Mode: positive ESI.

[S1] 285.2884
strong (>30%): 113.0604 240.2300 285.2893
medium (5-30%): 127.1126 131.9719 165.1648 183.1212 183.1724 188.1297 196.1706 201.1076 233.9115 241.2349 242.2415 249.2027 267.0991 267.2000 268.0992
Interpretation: Tentative composition C17H37N2O+. A better scan would help confirm this. Much of the strong signal is not assigned to this ion. Elutes at 4.7 min.

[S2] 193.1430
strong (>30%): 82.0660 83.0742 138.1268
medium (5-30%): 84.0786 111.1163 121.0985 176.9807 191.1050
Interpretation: Fragments with one fitting formula: 82.0660 C5H8N+. Formula: undetermined. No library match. Elutes at 4.7 min.

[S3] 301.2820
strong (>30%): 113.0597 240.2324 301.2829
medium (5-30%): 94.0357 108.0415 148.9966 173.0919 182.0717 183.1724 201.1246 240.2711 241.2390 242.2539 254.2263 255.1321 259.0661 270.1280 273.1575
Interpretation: Composition C17H37N2O2+; not identified further. A better scan would help confirm this. Elutes at 4.7 min.

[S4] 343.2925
strong (>30%): 240.2317 [C15H30NO+ loss of C4H9NO2] 241.2392 343.2955 [C19H39N2O3+ precursor]
medium (5-30%): 105.0285 [C2H5N2O3+] 137.0990 148.0649 163.0757 [C10H11O2+ loss of C9H28N2O] 183.1756 [C12H23O+ loss of C7H16N2O2] 208.1240 226.2247 240.3055 241.0965 241.2047 263.2018 271.1638 289.1657 307.2099 326.2124
Interpretation: Tentative composition C19H39N2O3+. Estimated probability 0.89. Elutes at 4.7 min.

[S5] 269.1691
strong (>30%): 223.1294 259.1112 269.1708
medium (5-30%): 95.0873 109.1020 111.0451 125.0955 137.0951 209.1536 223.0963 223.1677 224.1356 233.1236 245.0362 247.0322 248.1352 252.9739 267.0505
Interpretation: Neutral losses: C2H6O to 223.1294. Fragments with one fitting formula: 109.1020 C8H13+, 95.0873 C7H11+. Formula: undetermined. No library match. Elutes at 4.8 min.

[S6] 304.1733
strong (>30%): 113.0591 [C6H9O2+ loss of C8H17NO4]
medium (5-30%): 81.0664 85.0701 97.0626 114.0636 152.1170 157.0615 193.1228 [C12H17O2+ loss of C2H9NO4] 217.1441 [C11H21O4+ loss of C3H5NO2] 256.1638 259.0276 261.0862 271.2289 276.9723 285.0678 285.2863 287.1428 296.1516
Interpretation: C14H26NO6+; most likely C14H22O6 as [M+NH4]+. No structure assigned. A better scan would help confirm this. Estimated probability 0.83. Elutes at 4.8 min.
Ranked candidates for C14H22O6 [M+NH4]+: 0.40 C=C(C)C(=O)OCCOCCOCCOC(=O)C(=C)C | 0.03 CC=CC(=O)OCCOCCOCCOC(=O)C=CC | 0.57 something else

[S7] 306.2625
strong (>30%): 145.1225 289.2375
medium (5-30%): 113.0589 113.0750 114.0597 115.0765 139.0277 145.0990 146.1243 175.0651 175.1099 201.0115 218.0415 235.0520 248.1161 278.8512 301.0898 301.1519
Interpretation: Neutral losses: NH3 to 289.2375. Tentative formulas, best first: C16H36NO4+, score 0.50. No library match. Elutes at 4.9 min.

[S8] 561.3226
strong (>30%): 97.1038 129.0915 [C7H13O2+] 171.0997 [C9H15O3+] 227.1254 [C12H19O4+] 231.1242 [C11H19O5+] 245.1404 [C12H21O5+] 355.2133 [C19H31O6+] 369.2239 [C20H33O6+ loss of C8H16O5] 373.2200 [C19H33O7+ loss of C9H16O4] 387.2357 [C20H35O7+ loss of C8H14O4] 401.2115 450.6921 525.3126 543.3156 [C28H47O10+ loss of H2O] 544.3170
medium (5-30%): 213.1101 [C11H17O4+] 233.1556 [C15H21O2+] 374.2198
Interpretation: Tentative composition C28H49O11+. Elutes at 4.9 min.

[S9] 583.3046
strong (>30%): 583.3074 [C28H48NaO11+ precursor]
medium (5-30%): 109.0977 157.0889 206.0887 213.1322 286.1210 287.2371 313.1929 331.1893 [C18H28NaO4+] 339.1262 371.2068 383.2393 395.1985 409.2122 527.2404 [C24H40NaO11+ loss of C4H8] 560.1343 581.2085 581.3358
Interpretation: Tentative composition C28H48NaO11+. This ion alone may not settle the call. Estimated probability 0.85. Elutes at 4.9 min.

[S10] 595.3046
strong (>30%): 435.1899 [C19H31O11+ loss of C10H17Na] 595.3123 [C29H48NaO11+ precursor]
medium (5-30%): 147.1044 189.1255 206.1662 209.0777 [C9H14NaO4+] 209.0941 275.1660 [C17H23O3+] 321.1484 351.1428 399.1759 405.2466 408.2227 421.2489 428.1972 533.5091 581.3726 593.3355
Interpretation: Tentative composition C29H48NaO11+. This ion alone may not settle the call. Estimated probability 0.62. Elutes at 5.0 min.

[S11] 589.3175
strong (>30%): 172.1032 189.1169 213.1128 [C11H17O4+] 227.1273 [C12H19O4+] 245.1328 [C19H17+] 383.2064 [C20H31O7+] 401.2148 [C20H33O8+ loss of C9H16O4] 415.2330 [C21H35O8+ loss of C8H14O4] 553.3057 [C29H45O10+ loss of 2 H2O] 571.3107 [C29H47O11+ loss of H2O] 572.3196
medium (5-30%): 97.1059 263.1521 [C12H23O6+] 269.1866 402.2177 416.2269 571.2657 573.3372
Interpretation: Tentative composition C29H49O12+. Elutes at 5.1 min.

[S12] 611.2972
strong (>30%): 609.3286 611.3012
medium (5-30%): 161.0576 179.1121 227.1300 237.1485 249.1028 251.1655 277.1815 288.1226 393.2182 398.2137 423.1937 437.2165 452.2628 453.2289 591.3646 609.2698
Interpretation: Tentative composition C29H48NaO12+. This ion alone may not settle the call. Elutes at 5.1 min.

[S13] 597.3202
strong (>30%): 597.3272 [C29H50NaO11+ precursor]
medium (5-30%): 115.0766 [C6H11O2+] 127.1082 145.0680 147.0826 187.1315 [C10H19O3+] 227.1301 [C12H19O4+] 304.9380 387.2462 [C22H36NaO4+] 397.2166 [C19H34NaO7+] 409.2187 410.2244 412.3411 417.2731 437.2121 [C21H34NaO8+ loss of C8H16O3] 438.2132 462.3384 595.3373
Interpretation: Tentative composition C29H50NaO11+. Elutes at 5.1 min.

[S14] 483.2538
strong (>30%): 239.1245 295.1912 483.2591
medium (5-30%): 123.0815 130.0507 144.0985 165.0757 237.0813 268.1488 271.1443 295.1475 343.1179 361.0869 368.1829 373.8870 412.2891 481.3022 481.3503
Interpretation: Composition C23H40NaO9+; not identified further. This ion alone may not settle the call. Much of the strong signal is not assigned to this ion. Elutes at 5.2 min.

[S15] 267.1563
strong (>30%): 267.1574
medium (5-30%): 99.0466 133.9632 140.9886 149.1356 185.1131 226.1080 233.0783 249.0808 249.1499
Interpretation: Tentative composition C15H23O4+. A better scan would help confirm this. Much of the strong signal is not assigned to this ion. Elutes at 5.2 min.

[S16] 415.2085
strong (>30%): 119.0860 [C9H11+]
medium (5-30%): 107.0834 135.0786 [C9H11O+] 136.1060 145.1018 [C11H13+] 227.0552 [C10H11O6+ loss of C14H20] 229.1395 235.0861 243.1727 [C17H23O+ loss of C7H8O5] 255.1294 279.1180 285.1523 296.0459 297.1331 [C15H21O6+ loss of C9H10] 355.1061 379.2119 400.2592 415.2091 [C24H31O6+ precursor]
Interpretation: C24H31O6+; most likely C24H30O6 as [M+H]+. No structure assigned. A better scan would help confirm this. Estimated probability 0.73. Elutes at 5.2 min.

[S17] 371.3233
strong (>30%): 268.2619 [C17H34NO+ loss of C4H9NO2]
medium (5-30%): 269.2642 371.3258 [C21H43N2O3+ precursor]
weak (<5%): 118.0477 119.0864 125.0975 129.0529 137.1391 241.0803 268.0435 268.3305 269.2281 270.1834 270.2682 275.0695 291.1960 326.2174 352.1690
Interpretation: Tentative composition C21H43N2O3+. Estimated probability 0.77. Elutes at 5.2 min.

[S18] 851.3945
strong (>30%): 437.1932 438.1956
medium (5-30%): 187.1175 191.1406 [C11H20NaO+] 217.1660 227.9196 248.1003 251.1460 [C18H19O+] 335.1658 355.2139 [C19H31O6+] 436.2448 439.1990 439.2555 [C20H39O10+] 459.1994 461.2633 513.2892 533.3194 629.7203
Interpretation: Tentative composition C48H60NaO12+. A better scan would help confirm this. Estimated probability 0.75. Elutes at 5.2 min.

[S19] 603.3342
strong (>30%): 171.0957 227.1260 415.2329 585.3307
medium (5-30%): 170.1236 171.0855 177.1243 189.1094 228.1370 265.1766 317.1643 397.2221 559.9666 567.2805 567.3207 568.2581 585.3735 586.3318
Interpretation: Composition C30H51O12+; not identified further. A better scan would help confirm this. Much of the strong signal is not assigned to this ion. Elutes at 5.2 min.

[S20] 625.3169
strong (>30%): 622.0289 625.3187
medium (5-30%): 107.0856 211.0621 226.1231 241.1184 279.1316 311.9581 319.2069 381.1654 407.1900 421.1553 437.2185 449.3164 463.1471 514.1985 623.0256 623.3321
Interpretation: Composition C30H50NaO12+; not identified further. This ion alone may not settle the call. Much of the strong signal is not assigned to this ion. Elutes at 5.2 min.

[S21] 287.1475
strong (>30%): 113.0598 [C6H9O2+ loss of C8H14O4]
medium (5-30%): 106.0905 152.1150 165.0937 173.0950 [C12H13O+ loss of C2H10O5] 221.1853 228.2032 245.0710 272.2047
Interpretation: Tentatively C=C(C)C(=O)OCCOCCOCCOC(=O)C(=C)C (C14H22O6, [M+H]+). A better scan would help confirm this. Estimated probability 0.66. Elutes at 5.3 min.
Ranked candidates for C14H22O6 [M+H]+: 0.66 C=C(C)C(=O)OCCOCCOCCOC(=O)C(=C)C | 0.34 something else

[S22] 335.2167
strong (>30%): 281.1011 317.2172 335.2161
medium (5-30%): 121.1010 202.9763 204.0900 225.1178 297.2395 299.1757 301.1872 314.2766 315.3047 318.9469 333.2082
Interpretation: Tentative composition C18H32NaO4+. This ion alone may not settle the call. Elutes at 5.3 min.

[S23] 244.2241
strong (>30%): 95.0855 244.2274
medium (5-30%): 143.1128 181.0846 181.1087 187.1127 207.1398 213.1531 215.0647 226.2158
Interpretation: Composition C14H30NO2+; not identified further. A better scan would help confirm this. Elutes at 5.3 min.

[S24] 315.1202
strong (>30%): 149.0596 [C9H9O2+ (piece *CCOC(=O)c1ccccc1)]
medium (5-30%): 105.0337 [C7H5O+ benzoyl] 150.0625
weak (<5%): 104.9876 106.0349 107.0277 121.1022 135.1110 149.0275 149.0881 150.1220 169.1222 173.1212 189.0242 233.1023 243.1942 295.2204 313.3273
Interpretation: [M+H]+ of C18H18O5, probably Diethylene glycol dibenzoate, O=C(OCCOCCOC(=O)c1ccccc1)c1ccccc1. A better scan would help confirm this. Estimated probability 0.82. Elutes at 5.4 min.
Ranked candidates for C18H18O5 [M+H]+: 0.82 Diethylene glycol dibenzoate, O=C(OCCOCCOC(=O)c1ccccc1)c1ccccc1 | 0.18 something else

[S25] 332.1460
strong (>30%): 149.0605 [C9H9O2+ (piece *CCOC(=O)c1ccccc1)]
medium (5-30%): 105.0349 [C7H5O+ benzoyl] 150.0638 267.0539 315.1167
weak (<5%): 123.1167 137.1394 149.1500 151.0671 160.9868 167.1030 180.9932 231.0969 233.0506 243.2191 255.2056 269.1113 330.2047
Interpretation: [M+NH4]+ of C18H18O5, probably Diethylene glycol dibenzoate, O=C(OCCOCCOC(=O)c1ccccc1)c1ccccc1. Class: Benzene and substituted derivatives. A better scan would help confirm this. Estimated probability 0.83. Elutes at 5.4 min.
Ranked candidates for C18H18O5 [M+NH4]+: 0.83 Diethylene glycol dibenzoate, O=C(OCCOCCOC(=O)c1ccccc1)c1ccccc1 | 0.17 something else

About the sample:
Organism or sample type: Homo sapiens
Instrument: maXis
Sample: method: reverse phase C18, positive ESI, Maxis Impact II; material: skin swab, lower back; time: Week 3; clinical group: healthy
Study: Lululemon clothes study
